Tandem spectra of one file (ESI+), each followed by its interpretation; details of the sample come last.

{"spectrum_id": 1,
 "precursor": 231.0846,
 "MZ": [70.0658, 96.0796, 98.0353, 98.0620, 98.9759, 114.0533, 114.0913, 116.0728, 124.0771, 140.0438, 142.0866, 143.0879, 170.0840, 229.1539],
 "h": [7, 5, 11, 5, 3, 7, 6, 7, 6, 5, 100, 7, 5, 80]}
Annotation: Fragments with one fitting formula: 98.0353 C3H4N3O+, 70.0658 C4H8N+. tR 0.3 min.

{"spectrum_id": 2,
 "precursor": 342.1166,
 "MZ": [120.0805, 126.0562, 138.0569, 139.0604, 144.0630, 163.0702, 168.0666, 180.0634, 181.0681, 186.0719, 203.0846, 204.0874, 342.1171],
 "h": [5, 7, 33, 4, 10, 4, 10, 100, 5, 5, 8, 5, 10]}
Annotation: Precursor loses C6H10O5 to 180.0634. Fragments with one fitting formula: 168.0666 C8H10NO3+. tR 0.6 min.

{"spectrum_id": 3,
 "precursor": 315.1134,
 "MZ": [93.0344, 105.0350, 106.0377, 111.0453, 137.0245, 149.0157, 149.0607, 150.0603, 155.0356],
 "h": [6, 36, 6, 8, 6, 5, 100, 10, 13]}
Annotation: Fragments with one fitting formula: 111.0453 C6H7O2+, 93.0344 C6H5O+. tR 0.7 min.

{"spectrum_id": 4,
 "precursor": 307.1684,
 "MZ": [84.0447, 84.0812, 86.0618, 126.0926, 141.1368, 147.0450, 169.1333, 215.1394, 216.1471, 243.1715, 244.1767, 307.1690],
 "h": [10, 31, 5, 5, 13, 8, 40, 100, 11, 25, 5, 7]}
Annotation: Fragments with one fitting formula: 84.0812 C5H10N+, 84.0447 C4H6NO+. tR 1.1 min.

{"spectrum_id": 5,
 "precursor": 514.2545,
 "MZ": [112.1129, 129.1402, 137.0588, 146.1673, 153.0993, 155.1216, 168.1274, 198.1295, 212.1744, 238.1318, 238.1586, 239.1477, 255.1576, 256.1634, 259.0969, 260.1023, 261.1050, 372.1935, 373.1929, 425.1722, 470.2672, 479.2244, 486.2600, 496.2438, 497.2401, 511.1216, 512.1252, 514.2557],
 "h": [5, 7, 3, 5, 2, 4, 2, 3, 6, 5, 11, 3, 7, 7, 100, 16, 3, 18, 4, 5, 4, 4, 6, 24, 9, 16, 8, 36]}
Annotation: Precursor loses H2O to 496.2438. Fragments with one fitting formula: 112.1129 C7H14N+. Ranked ion formulas (unconfirmed): C25H37N3NaO7+ (71% of fragment height). tR 2.8 min.

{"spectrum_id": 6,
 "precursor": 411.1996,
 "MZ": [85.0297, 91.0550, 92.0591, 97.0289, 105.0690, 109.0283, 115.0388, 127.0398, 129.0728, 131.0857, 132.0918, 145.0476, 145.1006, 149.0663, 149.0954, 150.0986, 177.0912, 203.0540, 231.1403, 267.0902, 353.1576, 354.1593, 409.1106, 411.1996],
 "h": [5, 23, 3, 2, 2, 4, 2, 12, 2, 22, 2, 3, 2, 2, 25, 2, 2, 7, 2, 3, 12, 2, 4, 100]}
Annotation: Likely formula C19H32O8 ([M+Na]+, ion C19H32NaO8+). tR 2.9 min.
Annotated peaks: 411.1996 C19H32NaO8+ (precursor); 353.1576 C16H26NaO7+ (C3H6O lost); 203.0540 C6H12NaO6+; 177.0912 C11H13O2+; 145.0476 C4H10NaO4+; 131.0857 C10H11+; 127.0398 C6H7O3+; 115.0388 C5H7O3+; 109.0283 C6H5O2+; 97.0289 C5H5O2+; 91.0550 C7H7+; 85.0297 C4H5O2+
Structure candidates for C19H32O8 [M+Na]+, most likely first: 0.07 Phlomuroside, CC(C=CC12OC1(C)CC(O)CC2(C)C)OC1OC(CO)C(O)C(O)C1O; 0.04 5a,6a-Epoxy-7E-megastigmene-3a,9e-diol 3-glucoside, CC(O)C=CC12OC1(C)CC(OC1OC(CO)C(O)C(O)C1O)CC2(C)C; 0.89 not listed

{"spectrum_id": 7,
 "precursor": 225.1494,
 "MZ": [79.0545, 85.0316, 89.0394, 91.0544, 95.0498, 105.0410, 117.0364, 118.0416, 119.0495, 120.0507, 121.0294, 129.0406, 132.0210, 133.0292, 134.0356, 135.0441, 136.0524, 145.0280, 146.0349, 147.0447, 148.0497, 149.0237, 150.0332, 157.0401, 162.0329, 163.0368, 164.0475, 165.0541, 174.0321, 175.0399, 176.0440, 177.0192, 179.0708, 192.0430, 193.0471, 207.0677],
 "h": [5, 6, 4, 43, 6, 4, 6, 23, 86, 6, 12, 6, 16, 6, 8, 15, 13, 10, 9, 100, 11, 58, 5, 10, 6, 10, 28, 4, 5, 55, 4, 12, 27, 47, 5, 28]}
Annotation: Ion formula probably C13H21O3+. Another ion of the same compound would help confirm this. Much of the strong signal is not assigned to this ion. tR 3.2 min.

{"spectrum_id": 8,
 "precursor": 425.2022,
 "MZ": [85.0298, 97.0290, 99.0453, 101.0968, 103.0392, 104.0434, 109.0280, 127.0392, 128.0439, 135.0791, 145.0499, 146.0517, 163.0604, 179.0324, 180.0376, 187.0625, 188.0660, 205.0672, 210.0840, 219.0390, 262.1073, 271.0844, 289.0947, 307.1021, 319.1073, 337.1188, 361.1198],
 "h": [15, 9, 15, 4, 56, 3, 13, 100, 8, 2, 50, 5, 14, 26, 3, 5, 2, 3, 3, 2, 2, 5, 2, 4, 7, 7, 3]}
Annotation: Fragments with one fitting formula: 103.0392 C4H7O3+, 97.0290 C5H5O2+. tR 3.3 min.

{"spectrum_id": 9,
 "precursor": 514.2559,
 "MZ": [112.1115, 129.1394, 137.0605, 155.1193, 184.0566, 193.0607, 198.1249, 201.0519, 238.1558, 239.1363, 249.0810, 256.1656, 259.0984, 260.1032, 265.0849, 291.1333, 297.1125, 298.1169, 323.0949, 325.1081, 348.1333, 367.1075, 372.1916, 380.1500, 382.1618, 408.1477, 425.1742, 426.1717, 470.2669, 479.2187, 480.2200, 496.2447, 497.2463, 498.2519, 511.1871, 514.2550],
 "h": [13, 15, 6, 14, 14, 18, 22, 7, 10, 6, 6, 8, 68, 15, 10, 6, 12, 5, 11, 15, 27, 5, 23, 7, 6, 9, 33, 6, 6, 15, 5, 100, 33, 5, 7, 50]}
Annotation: Ion formula probably C27H36N3O7+. tR 3.4 min.
Annotated peaks: 514.2550 C27H36N3O7+ (precursor); 496.2447 C27H34N3O6+ (H2O lost); 479.2187 C27H31N2O6+ (H2O + NH3 lost); 470.2669 C26H36N3O5+ (CO2 lost); 425.1742 C23H25N2O6+ (C4H11NO lost); 382.1618 C17H24N3O7+; 380.1500 C22H22NO5+; 372.1916 C20H26N3O4+; 348.1333 C17H20N2O6+•; 325.1081 C19H17O5+; 297.1125 C18H17O4+; 259.0984 C15H15O4+; 256.1656 C12H22N3O3+; 238.1558 C12H20N3O2+; 201.0519 C7H9N2O5+; 198.1249 C9H16N3O2+; 193.0607 C9H9N2O3+; 184.0566 C3H10N3O6+; 155.1193 C8H15N2O+; 137.0605 C8H9O2+; 129.1394 C7H17N2+; 112.1115 C7H14N+

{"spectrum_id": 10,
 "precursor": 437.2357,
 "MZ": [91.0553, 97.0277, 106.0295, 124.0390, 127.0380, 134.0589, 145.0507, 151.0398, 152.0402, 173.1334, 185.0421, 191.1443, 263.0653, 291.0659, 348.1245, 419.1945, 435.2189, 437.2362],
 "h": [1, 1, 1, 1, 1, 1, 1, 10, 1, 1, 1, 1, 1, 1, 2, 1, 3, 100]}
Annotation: Fragments with one fitting formula: 173.1334 C13H17+, 91.0553 C7H7+. tR 3.5 min.

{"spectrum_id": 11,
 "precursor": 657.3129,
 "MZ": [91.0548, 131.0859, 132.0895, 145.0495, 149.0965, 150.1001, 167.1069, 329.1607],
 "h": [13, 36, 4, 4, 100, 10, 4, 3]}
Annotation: Fragments with one fitting formula: 149.0965 C10H13O+, 131.0859 C10H11+, 91.0548 C7H7+. tR 3.5 min.

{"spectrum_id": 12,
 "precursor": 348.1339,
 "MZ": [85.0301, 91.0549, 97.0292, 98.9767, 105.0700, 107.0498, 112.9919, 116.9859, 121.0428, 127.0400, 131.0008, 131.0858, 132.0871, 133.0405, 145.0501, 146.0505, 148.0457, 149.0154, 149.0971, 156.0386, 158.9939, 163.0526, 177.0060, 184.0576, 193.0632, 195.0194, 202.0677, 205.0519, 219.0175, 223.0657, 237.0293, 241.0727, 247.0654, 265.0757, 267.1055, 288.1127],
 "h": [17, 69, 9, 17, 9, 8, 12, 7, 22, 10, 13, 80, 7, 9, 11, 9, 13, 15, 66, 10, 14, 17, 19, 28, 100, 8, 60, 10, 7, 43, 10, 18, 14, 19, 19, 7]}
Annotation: Fragments with one fitting formula: 149.0971 C10H13O+, 131.0858 C10H11+, 127.0400 C6H7O3+, 107.0498 C7H7O+, 105.0700 C8H9+, 97.0292 C5H5O2+, 91.0549 C7H7+. tR 3.5 min.

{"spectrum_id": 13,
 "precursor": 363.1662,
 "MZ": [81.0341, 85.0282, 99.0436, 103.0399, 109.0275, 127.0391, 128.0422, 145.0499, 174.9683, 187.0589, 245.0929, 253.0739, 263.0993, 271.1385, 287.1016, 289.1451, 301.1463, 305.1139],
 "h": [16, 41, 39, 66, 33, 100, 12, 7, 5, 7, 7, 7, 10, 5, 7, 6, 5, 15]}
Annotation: Ion formula probably C16H27O9+. Another ion of the same compound would help confirm this. tR 3.6 min.
Annotated peaks: 145.0499 C6H9O4+; 127.0391 C6H7O3+; 103.0399 C4H7O3+; 99.0436 C5H7O2+; 85.0282 C4H5O2+; 81.0341 C5H5O+

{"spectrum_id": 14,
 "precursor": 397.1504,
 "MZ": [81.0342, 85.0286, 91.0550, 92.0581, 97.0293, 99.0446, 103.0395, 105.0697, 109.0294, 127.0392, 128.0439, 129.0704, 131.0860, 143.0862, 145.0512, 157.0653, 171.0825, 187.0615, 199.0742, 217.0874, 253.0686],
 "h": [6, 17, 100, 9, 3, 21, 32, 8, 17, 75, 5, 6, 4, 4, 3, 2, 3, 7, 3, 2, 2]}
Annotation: Ion formula C19H25O9+; adduct and structure open. tR 3.8 min.
Annotated peaks: 187.0615 C8H11O5+; 129.0704 C10H9+; 127.0392 C6H7O3+; 109.0294 C6H5O2+; 105.0697 C8H9+; 103.0395 C4H7O3+; 99.0446 C5H7O2+; 91.0550 C7H7+; 85.0286 C4H5O2+; 81.0342 C5H5O+
Structure candidates, most likely first: 0.30 CC(O)(CC(=O)O)CC(=O)OCC1OC(OCc2ccccc2)C(O)C(O)C1O as [M+H-H2O]+; 0.12 CC(=O)OCC1OC(OCc2ccccc2)C(O)C(OC(C)=O)C1OC(C)=O as [M+H]+; 0.58 not listed

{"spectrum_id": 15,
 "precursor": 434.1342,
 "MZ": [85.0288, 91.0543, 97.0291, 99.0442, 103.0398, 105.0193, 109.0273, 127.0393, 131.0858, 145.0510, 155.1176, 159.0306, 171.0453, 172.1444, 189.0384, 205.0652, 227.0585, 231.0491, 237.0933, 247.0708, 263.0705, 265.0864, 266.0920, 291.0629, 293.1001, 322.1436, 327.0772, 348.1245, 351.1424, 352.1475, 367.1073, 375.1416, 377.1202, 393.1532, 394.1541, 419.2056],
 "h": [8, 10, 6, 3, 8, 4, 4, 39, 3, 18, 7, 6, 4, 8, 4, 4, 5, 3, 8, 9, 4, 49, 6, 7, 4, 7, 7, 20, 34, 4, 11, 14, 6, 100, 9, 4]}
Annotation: Fragments with one fitting formula: 172.1444 C8H18N3O+, 127.0393 C6H7O3+, 103.0398 C4H7O3+, 97.0291 C5H5O2+, 91.0543 C7H7+, 85.0288 C4H5O2+. tR 3.8 min.

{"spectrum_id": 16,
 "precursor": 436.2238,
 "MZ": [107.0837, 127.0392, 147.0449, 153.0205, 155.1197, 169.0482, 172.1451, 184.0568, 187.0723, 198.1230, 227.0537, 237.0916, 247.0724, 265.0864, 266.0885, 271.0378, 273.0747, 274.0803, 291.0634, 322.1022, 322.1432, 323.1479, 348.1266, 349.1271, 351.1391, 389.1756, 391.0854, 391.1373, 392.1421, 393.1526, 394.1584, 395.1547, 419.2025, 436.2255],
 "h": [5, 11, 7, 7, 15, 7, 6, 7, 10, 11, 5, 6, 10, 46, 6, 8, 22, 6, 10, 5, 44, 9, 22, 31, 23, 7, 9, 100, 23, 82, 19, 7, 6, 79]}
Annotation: Ion formula C25H30N3O4+; adduct and structure open. A better scan would help confirm this. tR 4.0 min.

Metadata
Source given for the study: food metagenome
Acquired on: maXis
Material: borage blue flower
Method: dilution 1x
Title: GFOP - subsets - Qemistree
Accession: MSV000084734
